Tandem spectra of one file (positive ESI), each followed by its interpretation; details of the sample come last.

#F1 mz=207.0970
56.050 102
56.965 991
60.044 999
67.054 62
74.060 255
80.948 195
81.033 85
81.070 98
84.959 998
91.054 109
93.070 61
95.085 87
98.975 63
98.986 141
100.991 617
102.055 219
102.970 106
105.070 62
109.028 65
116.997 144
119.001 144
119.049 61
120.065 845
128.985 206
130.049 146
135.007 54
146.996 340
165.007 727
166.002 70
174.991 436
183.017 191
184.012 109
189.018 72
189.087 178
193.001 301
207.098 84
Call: Best ion formula, uncertain: C7H15N2O5+. Some main peaks are unassigned, so the spectrum may be mixed. Eluted at 0.3 min.

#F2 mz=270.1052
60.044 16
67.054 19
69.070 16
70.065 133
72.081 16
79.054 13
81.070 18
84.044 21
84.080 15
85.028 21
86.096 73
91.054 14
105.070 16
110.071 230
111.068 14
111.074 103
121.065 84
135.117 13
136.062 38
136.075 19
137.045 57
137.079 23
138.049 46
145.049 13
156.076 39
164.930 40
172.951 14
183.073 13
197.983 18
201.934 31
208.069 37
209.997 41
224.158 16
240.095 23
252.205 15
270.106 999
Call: By mass alone: 156.076 C6H10N3O2+, 145.049 C6H9O4+, 137.045 C5H5N4O+, 110.071 C5H8N3+, 105.070 C8H9+, 91.054 C7H7+, 86.096 C5H12N+, 85.028 C4H5O2+, 84.080 C5H10N+, 84.044 C4H6NO+, 79.054 C6H7+, 72.081 C4H10N+, 70.065 C4H8N+, 69.070 C5H9+, 67.054 C5H7+, 60.044 C2H6NO+. Possible markers: 110.071 (histidine immonium), 86.096 (leucine or isoleucine immonium), 70.065 (proline immonium). No formula scored well. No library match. Eluted at 0.4 min.

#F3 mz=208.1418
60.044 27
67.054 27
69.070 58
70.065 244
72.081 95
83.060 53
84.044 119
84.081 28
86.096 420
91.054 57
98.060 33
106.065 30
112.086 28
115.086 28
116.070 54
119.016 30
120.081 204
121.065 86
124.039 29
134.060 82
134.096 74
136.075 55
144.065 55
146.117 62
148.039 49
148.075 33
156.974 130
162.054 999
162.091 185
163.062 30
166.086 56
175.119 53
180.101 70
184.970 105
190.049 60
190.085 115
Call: By mass alone: 146.117 C7H16NO2+, 86.096 C5H12N+, 84.044 C4H6NO+, 83.060 C4H7N2+, 72.081 C4H10N+, 70.065 C4H8N+, 69.070 C5H9+. Possible markers: 86.096 (leucine or isoleucine immonium), 70.065 (proline immonium). No formula scored well. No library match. Eluted at 0.4 min.

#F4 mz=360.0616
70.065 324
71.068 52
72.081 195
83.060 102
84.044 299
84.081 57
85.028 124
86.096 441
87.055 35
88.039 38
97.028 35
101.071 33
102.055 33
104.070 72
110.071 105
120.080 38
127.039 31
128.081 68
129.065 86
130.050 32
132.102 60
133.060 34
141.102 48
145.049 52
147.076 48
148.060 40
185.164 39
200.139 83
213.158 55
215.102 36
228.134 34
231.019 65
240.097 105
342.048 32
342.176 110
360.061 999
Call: Precursor loses C5H7NO3 to 231.019. By mass alone: 148.060 C5H10NO4+, 147.076 C5H11N2O3+, 145.049 C6H9O4+, 141.102 C7H13N2O+, 132.102 C6H14NO2+, 130.050 C5H8NO3+, 129.065 C5H9N2O2+, 128.081 C5H10N3O+, 127.039 C6H7O3+, 120.080 C8H10N+, 110.071 C5H8N3+, 104.070 C4H10NO2+, 102.055 C4H8NO2+, 101.071 C4H9N2O+, 97.028 C5H5O2+, 88.039 C3H6NO2+, 87.055 C3H7N2O+, 86.096 C5H12N+, 85.028 C4H5O2+, 84.081 C5H10N+, 84.044 C4H6NO+, 83.060 C4H7N2+, 72.081 C4H10N+, 70.065 C4H8N+. Possible markers: 110.071 (histidine immonium), 86.096 (leucine or isoleucine immonium), 84.044 (glutamate or glutamine fragment). No formula scored well. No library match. Eluted at 0.4 min.

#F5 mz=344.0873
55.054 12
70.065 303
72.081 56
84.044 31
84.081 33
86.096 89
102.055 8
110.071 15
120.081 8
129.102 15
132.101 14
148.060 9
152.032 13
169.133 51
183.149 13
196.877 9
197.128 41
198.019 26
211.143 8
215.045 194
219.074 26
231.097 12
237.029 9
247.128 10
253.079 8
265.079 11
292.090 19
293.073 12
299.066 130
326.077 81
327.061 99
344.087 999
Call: Likely formula C11H19N3O6S ([M+Na]+, ion C11H19N3NaO6S+). Estimated probability 0.74. Eluted at 0.5 min.
Assigned peaks: 70.065: C4H8N+; 72.081: C4H10N+; 84.044: C4H6NO+; 84.081: C5H10N+; 86.096: C5H12N+; 110.071: C5H8N3+; 129.102: C6H13N2O+; 132.101: C6H14NO2+; 152.032: C5H7NNaO3+; 169.133: C9H17N2O+; 183.149: C10H19N2O+; 197.128: C10H17N2O2+; 198.019: C6H9NNaO3S+; 215.045: C6H12N2NaO3S+; 219.074: C9H12N2NaO3+; 299.066: C10H16N2NaO5S+ (CH3NO lost); 326.077: C11H17N3NaO5S+ (H2O lost); 327.061: C11H16N2NaO6S+ (NH3 lost); 344.087: C11H19N3NaO6S+ precursor

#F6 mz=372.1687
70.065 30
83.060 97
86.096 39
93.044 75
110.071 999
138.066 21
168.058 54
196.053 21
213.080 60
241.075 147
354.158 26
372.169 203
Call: [M+H]+ of C15H25N5O4S; a weak lead is CC(C)CC(NC(=O)C(CS)NC(=O)C(N)Cc1cnc[nH]1)C(=O)O or something close to it. Estimated probability 0.52. Eluted at 0.5 min.
Candidates for C15H25N5O4S [M+H]+, with the chance of each: CCC(C)C(NC(=O)C(CS)NC(=O)C(N)Cc1cnc[nH]1)C(=O)O: 0.18; CC(C)CC(NC(=O)C(CS)NC(=O)C(N)Cc1cnc[nH]1)C(=O)O: 0.05; none of these: 0.77
Assigned peaks: 83.060: C4H7N2+; 93.044: C5H5N2+; 110.071: C5H8N3+; 168.058: C7H10N3S+; 213.080: C8H13N4OS+; 241.075: C9H13N4O2S+; 372.169: C15H26N5O4S+ precursor

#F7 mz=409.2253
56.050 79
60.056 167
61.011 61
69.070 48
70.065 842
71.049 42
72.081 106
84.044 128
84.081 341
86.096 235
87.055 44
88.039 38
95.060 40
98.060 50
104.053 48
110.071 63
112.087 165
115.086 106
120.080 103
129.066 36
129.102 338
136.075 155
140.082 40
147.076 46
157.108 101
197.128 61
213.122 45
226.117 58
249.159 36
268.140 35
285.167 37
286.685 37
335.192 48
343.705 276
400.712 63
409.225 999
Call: By mass alone: 157.108 C6H13N4O+, 147.076 C5H11N2O3+, 136.075 C8H10NO+, 129.102 C6H13N2O+, 120.080 C8H10N+, 115.086 C5H11N2O+, 112.087 C5H10N3+, 110.071 C5H8N3+, 98.060 C5H8NO+, 87.055 C3H7N2O+, 86.096 C5H12N+, 84.081 C5H10N+, 84.044 C4H6NO+, 72.081 C4H10N+, 70.065 C4H8N+, 69.070 C5H9+, 56.050 C3H6N+. Possible markers: 136.075 (tyrosine immonium), 86.096 (leucine or isoleucine immonium), 84.081 (lysine or pipecolate immonium). Tentative formulas, best first: C20H33N4O3S+ 0.23. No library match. Eluted at 0.6 min.

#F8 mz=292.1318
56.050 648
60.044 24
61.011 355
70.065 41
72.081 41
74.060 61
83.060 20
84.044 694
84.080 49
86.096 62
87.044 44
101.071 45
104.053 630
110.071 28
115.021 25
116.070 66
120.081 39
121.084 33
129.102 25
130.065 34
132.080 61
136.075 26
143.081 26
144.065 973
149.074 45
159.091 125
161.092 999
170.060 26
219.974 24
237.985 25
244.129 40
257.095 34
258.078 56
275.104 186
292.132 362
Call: Best ion formula, uncertain: C11H22N3O4S+. Another ion of the same compound would help confirm this. Estimated probability 0.81. Eluted at 0.6 min.
Assigned peaks: 56.050: C3H6N+; 61.011: C2H5S+; 70.065: C4H8N+; 72.081: C4H10N+; 74.060: C3H8NO+; 84.044: C4H6NO+; 84.080: C5H10N+; 86.096: C5H12N+; 87.044: C4H7O2+; 101.071: C4H9N2O+; 104.053: C4H10NS+; 116.070: C5H10NO2+; 132.080: C9H10N+; 144.065: C6H10NO3+; 149.074: C5H13N2OS+; 159.091: C10H11N2+; 161.092: C6H13N2O3+; 292.132: C11H22N3O4S+ precursor

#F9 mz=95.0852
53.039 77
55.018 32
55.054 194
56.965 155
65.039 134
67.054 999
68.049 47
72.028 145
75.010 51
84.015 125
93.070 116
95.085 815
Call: Best ion formula, uncertain: C7H11+. This scan alone may not settle the call. Estimated probability 0.89. Eluted at 0.7 min.
Assigned peaks: 53.039: C4H5+ (C3H6 lost); 55.054: C4H7+ (C3H4 lost); 65.039: C5H5+ (C2H6 lost); 67.054: C5H7+ (C2H4 lost); 95.085: C7H11+ precursor

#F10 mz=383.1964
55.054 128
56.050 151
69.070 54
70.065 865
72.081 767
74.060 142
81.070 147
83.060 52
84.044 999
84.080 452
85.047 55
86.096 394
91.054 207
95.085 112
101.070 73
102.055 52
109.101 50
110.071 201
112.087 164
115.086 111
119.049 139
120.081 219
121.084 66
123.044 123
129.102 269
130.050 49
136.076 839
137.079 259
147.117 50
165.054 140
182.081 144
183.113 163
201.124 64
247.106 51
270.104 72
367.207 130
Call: By mass alone: 136.076 C8H10NO+, 129.102 C6H13N2O+, 123.044 C7H7O2+, 120.081 C8H10N+, 115.086 C5H11N2O+, 112.087 C5H10N3+, 110.071 C5H8N3+, 109.101 C8H13+, 102.055 C4H8NO2+, 101.070 C4H9N2O+, 95.085 C7H11+, 91.054 C7H7+, 86.096 C5H12N+, 84.080 C5H10N+, 84.044 C4H6NO+, 83.060 C4H7N2+, 81.070 C6H9+, 74.060 C3H8NO+, 72.081 C4H10N+, 70.065 C4H8N+, 69.070 C5H9+, 56.050 C3H6N+, 55.054 C4H7+. Possible markers: 136.076 (tyrosine immonium), 120.081 (phenylalanine immonium), 110.071 (histidine immonium). No formula scored well. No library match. Eluted at 0.9 min.

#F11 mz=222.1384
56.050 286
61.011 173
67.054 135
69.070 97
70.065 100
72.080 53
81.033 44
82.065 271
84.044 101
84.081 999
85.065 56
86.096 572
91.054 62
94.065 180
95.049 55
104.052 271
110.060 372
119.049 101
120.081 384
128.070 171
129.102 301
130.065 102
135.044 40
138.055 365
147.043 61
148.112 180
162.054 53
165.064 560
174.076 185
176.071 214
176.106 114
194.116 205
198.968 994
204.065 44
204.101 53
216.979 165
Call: By mass alone: 129.102 C6H13N2O+, 86.096 C5H12N+, 85.065 C5H9O+, 84.081 C5H10N+, 72.080 C4H10N+, 70.065 C4H8N+, 69.070 C5H9+, 56.050 C3H6N+. Possible markers: 86.096 (leucine or isoleucine immonium), 84.081 (lysine or pipecolate immonium). No formula scored well. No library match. Eluted at 1.7 min.

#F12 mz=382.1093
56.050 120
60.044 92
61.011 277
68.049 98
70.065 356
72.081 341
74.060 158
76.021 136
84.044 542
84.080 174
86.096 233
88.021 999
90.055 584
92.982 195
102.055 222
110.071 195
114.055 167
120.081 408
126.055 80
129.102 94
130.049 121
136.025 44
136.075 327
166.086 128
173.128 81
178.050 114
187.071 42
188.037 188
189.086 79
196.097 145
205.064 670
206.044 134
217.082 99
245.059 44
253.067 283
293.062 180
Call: Precursor loses C5H7NO3 to 253.067. By mass alone: 173.128 C8H17N2O2+, 166.086 C9H12NO2+, 136.075 C8H10NO+, 130.049 C5H8NO3+, 129.102 C6H13N2O+, 126.055 C6H8NO2+, 120.081 C8H10N+, 110.071 C5H8N3+, 102.055 C4H8NO2+, 90.055 C3H8NO2+, 86.096 C5H12N+, 84.080 C5H10N+, 84.044 C4H6NO+, 74.060 C3H8NO+, 72.081 C4H10N+, 70.065 C4H8N+, 68.049 C4H6N+, 60.044 C2H6NO+, 56.050 C3H6N+. Possible markers: 136.075 (tyrosine immonium), 120.081 (phenylalanine immonium), 110.071 (histidine immonium). Tentative formulas, best first: C21H20NO4S+ 0.49. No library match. Eluted at 1.8 min.

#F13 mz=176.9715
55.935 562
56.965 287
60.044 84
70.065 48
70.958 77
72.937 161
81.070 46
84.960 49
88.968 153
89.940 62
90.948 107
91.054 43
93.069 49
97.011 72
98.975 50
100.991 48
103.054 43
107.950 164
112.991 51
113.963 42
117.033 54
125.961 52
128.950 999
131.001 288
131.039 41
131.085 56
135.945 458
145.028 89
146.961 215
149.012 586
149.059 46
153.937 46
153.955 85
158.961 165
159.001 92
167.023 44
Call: Likely inorganic or metal-containing ion. Estimated probability 0.80. Eluted at 1.9 min.

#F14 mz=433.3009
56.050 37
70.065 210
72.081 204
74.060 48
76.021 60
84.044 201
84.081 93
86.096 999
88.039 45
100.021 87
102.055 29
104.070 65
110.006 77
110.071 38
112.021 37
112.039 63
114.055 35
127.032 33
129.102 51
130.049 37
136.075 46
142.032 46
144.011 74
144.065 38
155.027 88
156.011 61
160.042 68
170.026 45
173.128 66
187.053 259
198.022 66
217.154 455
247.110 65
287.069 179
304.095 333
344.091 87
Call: By mass alone: 173.128 C8H17N2O2+, 129.102 C6H13N2O+, 112.039 C5H6NO2+, 104.070 C4H10NO2+, 86.096 C5H12N+, 84.081 C5H10N+, 84.044 C4H6NO+, 72.081 C4H10N+, 70.065 C4H8N+. Possible markers: 86.096 (leucine or isoleucine immonium), 84.044 (glutamate or glutamine fragment), 70.065 (proline immonium). No formula scored well. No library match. Eluted at 2.0 min.

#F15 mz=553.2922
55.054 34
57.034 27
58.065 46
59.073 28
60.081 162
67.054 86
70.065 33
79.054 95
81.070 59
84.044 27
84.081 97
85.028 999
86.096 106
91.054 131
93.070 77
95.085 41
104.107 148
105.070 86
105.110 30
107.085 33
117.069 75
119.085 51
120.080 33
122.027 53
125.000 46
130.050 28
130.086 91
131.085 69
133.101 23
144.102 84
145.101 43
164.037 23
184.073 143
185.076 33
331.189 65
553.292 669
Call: Tentative formulas, best first: C28H45N2O7S+ 0.73. Assuming C28H45N2O7S+: fragment formulas: 331.189 C20H27O4+, 145.101 C11H13+, 144.102 C7H14NO2+, 131.085 C10H11+, 130.086 C6H12NO2+, 122.027 C3H8NO2S+, 119.085 C9H11+, 117.069 C9H9+, 105.070 C8H9+, 104.107 C5H14NO+, 95.085 C7H11+, 93.070 C7H9+, 91.054 C7H7+, 86.096 C5H12N+, 85.028 C4H5O2+, 84.081 C5H10N+, 81.070 C6H9+, 79.054 C6H7+, 67.054 C5H7+, 60.081 C3H10N+, 58.065 C3H8N+. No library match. Eluted at 2.6 min.

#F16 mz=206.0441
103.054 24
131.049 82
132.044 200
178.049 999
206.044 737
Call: [M+H]+ of C10H7NO4; a weak lead is xanthurenic acid, O=C(O)c1cc(O)c2cccc(O)c2n1 or something close to it. Estimated probability 0.60. Eluted at 2.7 min.
Candidates for C10H7NO4 [M+H]+, with the chance of each: xanthurenic acid, O=C(O)c1cc(O)c2cccc(O)c2n1: 0.42; 5-hydroxy-1-oxo-2H-isoquinoline-3-carboxylic acid, O=C(O)c1cc2c(O)cccc2c(=O)[nH]1: 0.07; (8-hydroxy-4-oxo-1H-quinolin-2-yl) formate, O=COc1cc(=O)c2cccc(O)c2[nH]1: 0.05; 6-hydroxykynurenic acid, O=C(O)c1cc(=O)c2cc(O)ccc2[nH]1: 0.04; none of these: 0.42
Assigned peaks: 131.049: C9H7O+ (CHNO3 lost); 132.044: C8H6NO+ (C2H2O3 lost); 178.049: C9H8NO3+ (CO lost); 206.044: C10H8NO4+ precursor

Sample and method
Sample origin: Mus musculus
Acquired on: Q Exactive
Material: stomach tissue
Method: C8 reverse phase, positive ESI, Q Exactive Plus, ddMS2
Project: Mice GIMap Stomach Positive
MassIVE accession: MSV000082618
